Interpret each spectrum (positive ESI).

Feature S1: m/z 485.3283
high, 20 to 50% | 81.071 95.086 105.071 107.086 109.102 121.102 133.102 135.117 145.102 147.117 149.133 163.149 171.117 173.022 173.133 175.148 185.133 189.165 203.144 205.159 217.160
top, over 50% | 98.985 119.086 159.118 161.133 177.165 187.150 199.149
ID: Ion C30H45O5+, likely [M+H]+ of C30H44O5; structure open. Confidence 0.81. Retention 19.6 min.
Peak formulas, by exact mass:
- m/z 217.160 C15H21O+
- m/z 203.144 C14H19O+
- m/z 199.149 C15H19+
- m/z 189.165 C14H21+
- m/z 187.150 C14H19+
- m/z 185.133 C14H17+
- m/z 177.165 C13H21+
- m/z 175.148 C13H19+
- m/z 173.133 C13H17+
- m/z 171.117 C13H15+
- m/z 163.149 C12H19+
- m/z 161.133 C12H17+
- m/z 159.118 C12H15+
- m/z 149.133 C11H17+
- m/z 147.117 C11H15+
- m/z 145.102 C11H13+
- m/z 135.117 C10H15+
- m/z 133.102 C10H13+
- m/z 121.102 C9H13+
- m/z 119.086 C9H11+
- m/z 109.102 C8H13+
- m/z 107.086 C8H11+
- m/z 105.071 C8H9+
- m/z 95.086 C7H11+
- m/z 81.071 C6H9+

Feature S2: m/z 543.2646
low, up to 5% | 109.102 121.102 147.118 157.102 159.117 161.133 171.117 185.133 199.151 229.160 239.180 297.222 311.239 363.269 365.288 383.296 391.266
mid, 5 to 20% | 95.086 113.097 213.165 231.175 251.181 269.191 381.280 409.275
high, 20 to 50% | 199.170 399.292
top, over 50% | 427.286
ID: Tentative composition C27H43O9S+. Another ion of the same compound would help confirm this. Retention 19.6 min.

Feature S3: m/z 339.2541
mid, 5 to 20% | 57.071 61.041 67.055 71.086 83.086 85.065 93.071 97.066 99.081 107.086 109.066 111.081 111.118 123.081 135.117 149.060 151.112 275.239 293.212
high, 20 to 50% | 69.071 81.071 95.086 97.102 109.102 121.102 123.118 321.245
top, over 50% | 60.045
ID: Ion C20H35O4+, likely [M+H]+ of C20H34O4; structure open. Confidence 0.84. Retention 19.6 min.
Peak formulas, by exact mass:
- m/z 321.245 C20H33O3+
- m/z 293.212 C18H29O3+
- m/z 275.239 C19H31O+
- m/z 151.112 C10H15O+
- m/z 149.060 C9H9O2+
- m/z 135.117 C10H15+
- m/z 123.118 C9H15+
- m/z 123.081 C8H11O+
- m/z 121.102 C9H13+
- m/z 111.118 C8H15+
- m/z 111.081 C7H11O+
- m/z 109.102 C8H13+
- m/z 109.066 C7H9O+
- m/z 107.086 C8H11+
- m/z 99.081 C6H11O+
- m/z 97.102 C7H13+
- m/z 97.066 C6H9O+
- m/z 95.086 C7H11+
- m/z 93.071 C7H9+
- m/z 85.065 C5H9O+
- m/z 83.086 C6H11+
- m/z 81.071 C6H9+
- m/z 71.086 C5H11+
- m/z 69.071 C5H9+
- m/z 67.055 C5H7+
- m/z 57.071 C4H9+

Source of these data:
Source: Mus musculus
Instrument: Q-Exactive
Study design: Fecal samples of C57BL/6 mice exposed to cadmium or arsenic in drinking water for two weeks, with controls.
Strain: C57BL/6
Medium: drinking water
Material: feces
Time: 2 weeks exposure
Method: nanoLC Q-Exactive positive DDA
Project: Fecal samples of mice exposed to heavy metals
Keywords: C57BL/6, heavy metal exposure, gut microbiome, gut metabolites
